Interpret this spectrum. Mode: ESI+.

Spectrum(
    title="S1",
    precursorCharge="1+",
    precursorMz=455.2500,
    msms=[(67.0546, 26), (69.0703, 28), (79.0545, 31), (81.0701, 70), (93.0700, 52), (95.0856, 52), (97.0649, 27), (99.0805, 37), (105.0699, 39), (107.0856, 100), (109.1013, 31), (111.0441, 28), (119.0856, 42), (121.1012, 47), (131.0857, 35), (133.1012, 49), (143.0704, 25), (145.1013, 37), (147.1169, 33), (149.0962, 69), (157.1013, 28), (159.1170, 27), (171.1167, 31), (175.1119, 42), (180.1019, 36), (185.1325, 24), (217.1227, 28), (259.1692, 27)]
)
Small ions: 171.1167 C13H15+, 159.1170 C12H15+, 157.1013 C12H13+, 145.1013 C11H13+, 131.0857 C10H11+, 119.0856 C9H11+, 109.1013 C8H13+, 107.0856 C8H11+, 105.0699 C8H9+, 95.0856 C7H11+, 93.0700 C7H9+, 81.0701 C6H9+, 79.0545 C6H7+, 69.0703 C5H9+, 67.0546 C5H7+. Formula candidates: C20H39O11+ (95% of fragment height); C21H35N4O7+ (100% of fragment height). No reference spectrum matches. RT 3.9 min.

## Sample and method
Instrument: Q Exactive
Method: C18 positive ESI, Q Exactive
Run type: blank
Data set: Amerindians UrbanizationGradient
Keywords: feces, urine, skin, urban
MassIVE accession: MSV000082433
